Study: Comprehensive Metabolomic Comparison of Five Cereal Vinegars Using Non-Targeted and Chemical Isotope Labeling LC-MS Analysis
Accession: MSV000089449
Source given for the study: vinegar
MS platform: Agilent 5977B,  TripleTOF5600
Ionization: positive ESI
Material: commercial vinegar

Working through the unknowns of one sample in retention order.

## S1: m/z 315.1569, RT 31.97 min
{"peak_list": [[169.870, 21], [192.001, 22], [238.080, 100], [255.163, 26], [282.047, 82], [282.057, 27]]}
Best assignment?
Ion formula C17H24NaO4+; adduct and structure open. This ion alone may not settle the call.

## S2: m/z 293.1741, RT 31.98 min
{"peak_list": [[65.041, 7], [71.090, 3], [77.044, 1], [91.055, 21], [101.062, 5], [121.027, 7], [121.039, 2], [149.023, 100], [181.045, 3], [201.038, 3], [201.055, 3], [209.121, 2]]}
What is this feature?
Ion formula C17H25O4+; adduct and structure open. A better scan would help confirm this.

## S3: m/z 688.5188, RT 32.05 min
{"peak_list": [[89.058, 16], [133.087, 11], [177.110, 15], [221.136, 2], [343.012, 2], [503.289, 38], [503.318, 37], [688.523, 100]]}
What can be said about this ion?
Tentative composition C34H74NO12+. A better scan would help confirm this.

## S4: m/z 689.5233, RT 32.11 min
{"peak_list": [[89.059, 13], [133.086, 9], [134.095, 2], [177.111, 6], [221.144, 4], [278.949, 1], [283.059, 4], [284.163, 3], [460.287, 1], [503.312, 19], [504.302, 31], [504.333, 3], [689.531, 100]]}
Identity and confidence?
Tentative composition C34H74NO12+. The selected precursor is its M+1 isotope peak.

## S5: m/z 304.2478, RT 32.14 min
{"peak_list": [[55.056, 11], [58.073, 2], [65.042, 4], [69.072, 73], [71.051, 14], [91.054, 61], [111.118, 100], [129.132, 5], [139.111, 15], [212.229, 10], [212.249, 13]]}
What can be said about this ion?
Likely 2,2,4-Trimethyl-1,3-pentadienol diisobutyrate, CC(C)C(=O)OCC(C)(C)C(OC(=O)C(C)C)C(C)C (C16H30O4, [M+NH4]+).
Possible structures for C16H30O4 [M+NH4]+ (probability): 2,2,4-Trimethyl-1,3-pentadienol diisobutyrate, CC(C)C(=O)OCC(C)(C)C(OC(=O)C(C)C)C(C)C, p=0.83; not listed, p=0.17
Fragment ions: 139.111: C9H15O+; 111.118: C8H15+; 91.054: C7H7+

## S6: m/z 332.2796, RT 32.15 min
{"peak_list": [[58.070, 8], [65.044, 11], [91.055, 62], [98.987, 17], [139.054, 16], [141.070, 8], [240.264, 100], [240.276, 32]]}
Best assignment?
Tentative composition C18H38NO4+. The call may need more than this one scan.

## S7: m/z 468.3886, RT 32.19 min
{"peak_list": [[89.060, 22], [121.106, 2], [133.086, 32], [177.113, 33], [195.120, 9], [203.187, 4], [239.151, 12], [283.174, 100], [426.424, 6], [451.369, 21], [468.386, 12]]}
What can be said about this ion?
Tentative composition C24H54NO7+. A better scan would help confirm this.

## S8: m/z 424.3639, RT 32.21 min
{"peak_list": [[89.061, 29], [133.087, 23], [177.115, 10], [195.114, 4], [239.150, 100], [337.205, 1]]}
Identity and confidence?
[M+NH4]+ of C22H46O6; probably Laureth-5, CCCCCCCCCCCCOCCOCCOCCOCCOCCO or a near isomer. Class: Organooxygen compounds.
Possible structures for C22H46O6 [M+NH4]+ (probability): Laureth-5, CCCCCCCCCCCCOCCOCCOCCOCCOCCO, p=0.47; CCCCCCCCCCC(C)OCCOCCOCCOCCOCCO, p=0.17; CCCCCCCCCC(CC)OCCOCCOCCOCCOCCO, p=0.09; CCCCCCCC(CCCC)OCCOCCOCCOCCOCCO, p=0.04; not listed, p=0.23
Fragment ions: 239.150: C10H23O6+

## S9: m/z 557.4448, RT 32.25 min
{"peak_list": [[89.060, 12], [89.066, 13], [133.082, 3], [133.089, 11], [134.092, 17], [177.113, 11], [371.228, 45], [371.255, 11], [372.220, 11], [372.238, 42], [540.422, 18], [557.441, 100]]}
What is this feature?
Tentative composition C28H62NO9+. The selected precursor is its M+1 isotope peak.

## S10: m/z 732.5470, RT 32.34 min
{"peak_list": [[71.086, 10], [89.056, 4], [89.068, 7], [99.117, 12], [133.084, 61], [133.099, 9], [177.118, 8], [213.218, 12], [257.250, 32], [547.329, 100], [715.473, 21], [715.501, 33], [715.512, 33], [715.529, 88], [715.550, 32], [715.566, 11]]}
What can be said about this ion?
Tentative composition C36H78NO13+.

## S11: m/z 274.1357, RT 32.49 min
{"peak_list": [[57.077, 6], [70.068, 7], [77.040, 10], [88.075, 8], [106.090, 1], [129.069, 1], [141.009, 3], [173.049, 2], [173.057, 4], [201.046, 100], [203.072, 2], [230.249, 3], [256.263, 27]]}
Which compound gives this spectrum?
Tentative composition C16H21NOP+.
Fragment ions: 201.046: C12H10OP+ (C4H11N lost)

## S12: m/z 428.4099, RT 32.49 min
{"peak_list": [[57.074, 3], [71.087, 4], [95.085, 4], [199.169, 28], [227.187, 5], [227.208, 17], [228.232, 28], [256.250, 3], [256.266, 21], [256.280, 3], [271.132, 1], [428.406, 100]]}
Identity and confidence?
Candidate ion formulas, none certain: C26H54NO3+ (61% of fragment height). Top candidate: [M+H]+ of C26H53NO3. Under C26H54NO3+: assigned ions: 256.266 C16H34NO+, 228.232 C14H30NO+, 199.169 C12H23O2+, 95.085 C7H11+. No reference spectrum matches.

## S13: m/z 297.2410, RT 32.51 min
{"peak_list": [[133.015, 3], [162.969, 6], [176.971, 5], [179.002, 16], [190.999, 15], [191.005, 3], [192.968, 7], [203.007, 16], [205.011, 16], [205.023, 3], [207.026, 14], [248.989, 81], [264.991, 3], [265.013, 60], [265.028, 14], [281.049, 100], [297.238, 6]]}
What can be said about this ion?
Likely siloxane background ion.

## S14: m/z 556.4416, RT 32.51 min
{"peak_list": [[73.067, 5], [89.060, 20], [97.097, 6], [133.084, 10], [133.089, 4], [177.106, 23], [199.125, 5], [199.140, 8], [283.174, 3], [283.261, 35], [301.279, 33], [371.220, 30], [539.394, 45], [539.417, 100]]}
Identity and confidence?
Ion formula C28H62NO9+; adduct and structure open. Class: Organooxygen compounds. A better scan would help confirm this.
Fragment ions: 539.417: C28H59O9+ (NH3 lost); 301.279: C21H35N+•; 89.060: C4H9O2+

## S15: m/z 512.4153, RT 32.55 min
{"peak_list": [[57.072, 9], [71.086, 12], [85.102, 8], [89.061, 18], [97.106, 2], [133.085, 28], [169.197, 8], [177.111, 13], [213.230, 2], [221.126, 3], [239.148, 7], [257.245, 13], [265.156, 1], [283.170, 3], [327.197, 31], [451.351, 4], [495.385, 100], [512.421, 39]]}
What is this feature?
Tentative composition C26H58NO8+. The call may need more than this one scan.
